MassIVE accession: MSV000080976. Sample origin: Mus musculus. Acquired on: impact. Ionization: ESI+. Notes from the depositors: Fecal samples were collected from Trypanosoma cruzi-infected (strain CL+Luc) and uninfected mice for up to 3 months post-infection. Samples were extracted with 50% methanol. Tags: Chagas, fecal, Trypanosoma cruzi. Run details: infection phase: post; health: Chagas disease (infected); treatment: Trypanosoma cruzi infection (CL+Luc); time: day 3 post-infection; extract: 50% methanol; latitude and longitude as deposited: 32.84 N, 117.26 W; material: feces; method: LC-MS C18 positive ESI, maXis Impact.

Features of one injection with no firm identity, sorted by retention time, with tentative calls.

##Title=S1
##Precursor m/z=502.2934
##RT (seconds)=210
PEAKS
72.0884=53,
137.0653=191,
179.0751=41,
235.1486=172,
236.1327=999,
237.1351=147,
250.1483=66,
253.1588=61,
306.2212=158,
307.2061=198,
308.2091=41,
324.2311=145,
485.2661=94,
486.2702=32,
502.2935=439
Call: Tentative composition C27H40N3O6+.
Candidates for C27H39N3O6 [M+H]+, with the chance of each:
0.09 COc1cc(CCC(=O)NCCCN(CCCCN)C(=O)CCc2ccc(O)c(OC)c2)ccc1O (in silico)
0.04 COc1cc(CCC(=O)NCCCCNCCCNC(=O)CCc2ccc(O)c(OC)c2)ccc1O (in silico)
0.87 none of these

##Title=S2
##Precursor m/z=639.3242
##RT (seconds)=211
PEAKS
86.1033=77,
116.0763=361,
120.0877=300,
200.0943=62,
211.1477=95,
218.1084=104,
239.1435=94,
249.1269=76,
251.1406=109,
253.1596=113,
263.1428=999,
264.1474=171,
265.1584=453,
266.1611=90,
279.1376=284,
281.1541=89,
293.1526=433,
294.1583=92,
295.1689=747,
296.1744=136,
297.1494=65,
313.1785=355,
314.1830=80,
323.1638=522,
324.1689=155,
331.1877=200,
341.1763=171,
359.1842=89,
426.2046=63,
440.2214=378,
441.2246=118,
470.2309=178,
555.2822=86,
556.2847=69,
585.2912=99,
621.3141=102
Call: Neutral losses: H2O to 621.3141. Tentative composition C30H47N4O11+.
Candidates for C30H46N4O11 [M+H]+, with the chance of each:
0.14 CC(C)CC(NC(=O)C(NCC(=O)C(O)C(O)C(O)CO)C(C)O)C(=O)NC(Cc1ccccc1)C(=O)N1CCCC1C(=O)O (in silico)
0.86 none of these

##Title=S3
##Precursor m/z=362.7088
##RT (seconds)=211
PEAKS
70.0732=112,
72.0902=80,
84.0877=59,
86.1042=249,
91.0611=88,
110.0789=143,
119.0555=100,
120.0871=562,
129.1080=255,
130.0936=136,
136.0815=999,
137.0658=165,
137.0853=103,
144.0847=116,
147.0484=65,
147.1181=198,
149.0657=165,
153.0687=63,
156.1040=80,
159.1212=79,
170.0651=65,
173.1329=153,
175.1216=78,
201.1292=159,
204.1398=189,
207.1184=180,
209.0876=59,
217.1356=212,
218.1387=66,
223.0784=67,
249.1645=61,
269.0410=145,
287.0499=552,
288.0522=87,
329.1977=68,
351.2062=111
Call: Fragments with one fitting formula: 156.1040 C8H14NO2+, 147.1181 C11H15+.

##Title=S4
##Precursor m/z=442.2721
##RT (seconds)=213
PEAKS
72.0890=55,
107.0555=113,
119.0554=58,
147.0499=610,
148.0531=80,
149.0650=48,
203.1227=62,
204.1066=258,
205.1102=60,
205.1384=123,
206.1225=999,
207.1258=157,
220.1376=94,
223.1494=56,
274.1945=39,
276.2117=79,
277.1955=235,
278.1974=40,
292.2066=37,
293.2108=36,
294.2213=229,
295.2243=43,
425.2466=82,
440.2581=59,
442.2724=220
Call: The ion is C25H36N3O4+. This scan alone may not settle the call. Some main peaks are unassigned, so the spectrum may be mixed.

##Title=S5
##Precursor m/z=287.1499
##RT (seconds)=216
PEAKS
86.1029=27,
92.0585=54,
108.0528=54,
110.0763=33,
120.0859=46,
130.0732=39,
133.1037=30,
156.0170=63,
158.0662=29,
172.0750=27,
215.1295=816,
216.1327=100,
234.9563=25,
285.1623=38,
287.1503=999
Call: Likely formula C12H24O6 ([M+Na]+, ion C12H24NaO6+). Class: Carboxylic acids and derivatives. This scan alone may not settle the call.
Candidates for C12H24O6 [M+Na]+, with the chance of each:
0.35 3-[2-[2-(2-propoxyethoxy)ethoxy]ethoxy]propanoic acid, CCCOCCOCCOCCOCCC(=O)O
0.65 none of these

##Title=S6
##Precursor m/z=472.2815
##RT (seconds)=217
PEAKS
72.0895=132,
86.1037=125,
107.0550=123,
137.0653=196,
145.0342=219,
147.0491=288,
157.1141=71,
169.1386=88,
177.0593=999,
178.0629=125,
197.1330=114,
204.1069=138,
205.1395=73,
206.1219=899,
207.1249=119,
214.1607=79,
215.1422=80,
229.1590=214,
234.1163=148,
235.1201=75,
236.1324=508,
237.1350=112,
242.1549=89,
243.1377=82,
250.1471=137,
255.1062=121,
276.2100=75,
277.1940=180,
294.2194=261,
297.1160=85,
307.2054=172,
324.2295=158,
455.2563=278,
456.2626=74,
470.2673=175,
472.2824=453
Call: Neutral losses: NH3 to 455.2563. Tentative composition C26H38N3O5+. This scan alone may not settle the call.
Candidates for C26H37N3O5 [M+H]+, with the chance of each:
0.11 COc1cc(CCC(=O)NCCCCNCCCNC(=O)CCc2ccc(O)cc2)ccc1O (in silico)
0.89 none of these

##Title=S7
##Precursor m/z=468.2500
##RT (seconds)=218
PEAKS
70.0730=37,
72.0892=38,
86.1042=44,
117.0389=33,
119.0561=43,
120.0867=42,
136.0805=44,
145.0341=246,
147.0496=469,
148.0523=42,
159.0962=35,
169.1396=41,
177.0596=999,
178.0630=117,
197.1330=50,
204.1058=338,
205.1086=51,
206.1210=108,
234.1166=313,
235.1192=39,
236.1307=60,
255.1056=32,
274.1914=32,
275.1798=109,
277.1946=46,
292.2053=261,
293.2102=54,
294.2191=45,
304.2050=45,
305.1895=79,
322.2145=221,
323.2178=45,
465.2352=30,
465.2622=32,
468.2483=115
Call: Tentatively COc1cc(C=CC(=O)NCCCCN(CCCN)C(=O)C=Cc2ccc(O)cc2)ccc1O or a related isomer (C26H33N3O5, [M+H]+).
Candidates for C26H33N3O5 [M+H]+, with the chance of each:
0.12 COc1cc(C=CC(=O)NCCCCN(CCCN)C(=O)C=Cc2ccc(O)cc2)ccc1O
0.11 COc1cc(C=CC(=O)NCCCCNCCCNC(=O)C=Cc2ccc(O)cc2)ccc1O
0.10 COc1cc(C=CC(=O)N(CCCCN)CCCNC(=O)C=Cc2ccc(O)cc2)ccc1O
0.05 COc1cc(C=CC(=O)NCCCNCCCCNC(=O)C=Cc2ccc(O)cc2)ccc1O
0.62 none of these

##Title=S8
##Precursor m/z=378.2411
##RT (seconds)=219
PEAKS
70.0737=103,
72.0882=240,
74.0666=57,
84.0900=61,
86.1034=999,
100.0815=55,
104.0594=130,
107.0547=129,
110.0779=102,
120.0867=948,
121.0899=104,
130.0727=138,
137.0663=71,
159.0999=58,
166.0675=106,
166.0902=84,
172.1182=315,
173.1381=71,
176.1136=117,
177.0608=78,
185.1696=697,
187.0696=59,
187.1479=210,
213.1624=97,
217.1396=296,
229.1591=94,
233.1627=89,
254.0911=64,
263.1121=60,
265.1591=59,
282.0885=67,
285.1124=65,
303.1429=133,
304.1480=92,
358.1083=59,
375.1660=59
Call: Fragment formulas: 213.1624 C11H21N2O2+, 187.1479 C14H19+, 166.0675 C12H8N+. Tentative composition C20H32N3O4+. Some main peaks are unassigned, so the spectrum may be mixed.

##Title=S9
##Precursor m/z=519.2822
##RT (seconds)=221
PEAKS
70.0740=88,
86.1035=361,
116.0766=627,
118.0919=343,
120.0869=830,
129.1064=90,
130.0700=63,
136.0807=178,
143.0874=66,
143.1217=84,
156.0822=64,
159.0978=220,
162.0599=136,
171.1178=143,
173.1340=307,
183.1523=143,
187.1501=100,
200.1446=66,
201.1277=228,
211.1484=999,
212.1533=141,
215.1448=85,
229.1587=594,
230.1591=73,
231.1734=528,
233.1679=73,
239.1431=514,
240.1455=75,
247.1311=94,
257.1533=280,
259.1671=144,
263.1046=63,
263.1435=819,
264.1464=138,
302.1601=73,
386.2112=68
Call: Likely formula C26H38N4O7 ([M+H]+, ion C26H39N4O7+). Class: Carboxylic acids and derivatives.

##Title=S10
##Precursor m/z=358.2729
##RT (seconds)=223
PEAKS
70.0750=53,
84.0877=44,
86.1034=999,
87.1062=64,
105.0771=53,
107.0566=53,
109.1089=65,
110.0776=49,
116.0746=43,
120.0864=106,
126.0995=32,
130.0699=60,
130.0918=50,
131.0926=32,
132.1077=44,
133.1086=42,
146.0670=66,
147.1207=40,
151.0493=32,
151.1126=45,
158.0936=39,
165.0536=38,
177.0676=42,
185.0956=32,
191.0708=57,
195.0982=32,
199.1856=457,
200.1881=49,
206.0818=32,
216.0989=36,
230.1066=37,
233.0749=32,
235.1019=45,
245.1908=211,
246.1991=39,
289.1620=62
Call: Tentative composition C18H36N3O4+. Some main peaks are unassigned, so the spectrum may be mixed.

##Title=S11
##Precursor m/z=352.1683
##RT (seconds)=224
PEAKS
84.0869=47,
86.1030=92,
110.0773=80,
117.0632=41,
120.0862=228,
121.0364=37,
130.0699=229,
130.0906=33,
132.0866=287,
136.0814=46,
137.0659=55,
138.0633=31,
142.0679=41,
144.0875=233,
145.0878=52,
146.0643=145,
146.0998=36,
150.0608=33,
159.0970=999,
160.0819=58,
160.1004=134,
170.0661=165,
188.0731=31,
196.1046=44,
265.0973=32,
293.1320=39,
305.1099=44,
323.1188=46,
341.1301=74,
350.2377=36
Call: [M+H]+ of C20H21N3O3; probably Trp-Phe, NC(Cc1c[nH]c2ccccc12)C(=O)NC(Cc1ccccc1)C(=O)O or a near isomer. Some main peaks are unassigned, so the spectrum may be mixed.

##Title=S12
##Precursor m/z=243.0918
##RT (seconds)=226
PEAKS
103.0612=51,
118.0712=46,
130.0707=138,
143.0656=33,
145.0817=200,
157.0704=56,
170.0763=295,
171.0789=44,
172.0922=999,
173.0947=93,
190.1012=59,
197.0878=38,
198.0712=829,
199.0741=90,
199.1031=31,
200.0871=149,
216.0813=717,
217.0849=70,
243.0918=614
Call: Neutral losses: HCN to 216.0813, HNCO to 200.0871, CH3NO to 198.0712. Formula candidates: C9H15N4O2S+ (score 0.78, explains 75%). If right, neutral C9H14N4O2S, [M+H]+. If C9H15N4O2S+: assigned ions: 216.0813 C8H14N3O2S+, 200.0871 C8H14N3OS+, 198.0712 C8H12N3OS+, 172.0922 C7H14N3S+, 170.0763 C7H12N3S+, 145.0817 C6H13N2S+.

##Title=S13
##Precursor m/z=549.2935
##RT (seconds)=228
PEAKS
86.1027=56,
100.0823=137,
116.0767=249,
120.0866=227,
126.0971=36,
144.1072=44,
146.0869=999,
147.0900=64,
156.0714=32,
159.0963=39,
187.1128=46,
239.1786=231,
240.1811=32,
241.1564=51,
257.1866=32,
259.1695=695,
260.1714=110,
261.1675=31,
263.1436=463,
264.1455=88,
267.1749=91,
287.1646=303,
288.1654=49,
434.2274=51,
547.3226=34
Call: Tentative composition C27H41N4O8+.

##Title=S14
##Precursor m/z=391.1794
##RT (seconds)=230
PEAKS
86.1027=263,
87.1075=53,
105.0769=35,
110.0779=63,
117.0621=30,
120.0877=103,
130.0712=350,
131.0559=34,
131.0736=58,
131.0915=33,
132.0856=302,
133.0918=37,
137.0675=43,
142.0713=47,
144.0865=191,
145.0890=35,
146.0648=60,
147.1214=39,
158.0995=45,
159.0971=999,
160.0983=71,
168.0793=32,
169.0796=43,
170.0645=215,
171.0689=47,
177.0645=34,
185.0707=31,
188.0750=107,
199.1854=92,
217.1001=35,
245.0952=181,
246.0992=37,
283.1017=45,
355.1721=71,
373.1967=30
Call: [M+H]+ of C22H22N4O3; probably H-trp-trp-oh, NC(Cc1c[nH]c2ccccc12)C(=O)NC(Cc1c[nH]c2ccccc12)C(=O)O or a near isomer. Some main peaks are unassigned, so the spectrum may be mixed.

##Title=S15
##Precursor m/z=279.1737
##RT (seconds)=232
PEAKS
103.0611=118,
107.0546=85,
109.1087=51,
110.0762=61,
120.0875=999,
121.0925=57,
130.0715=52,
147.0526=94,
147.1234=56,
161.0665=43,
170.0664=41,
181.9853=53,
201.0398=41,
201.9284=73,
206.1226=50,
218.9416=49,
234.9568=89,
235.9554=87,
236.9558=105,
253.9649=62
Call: Tentative composition C15H23N2O3+. This scan alone may not settle the call. Some main peaks are unassigned, so the spectrum may be mixed.
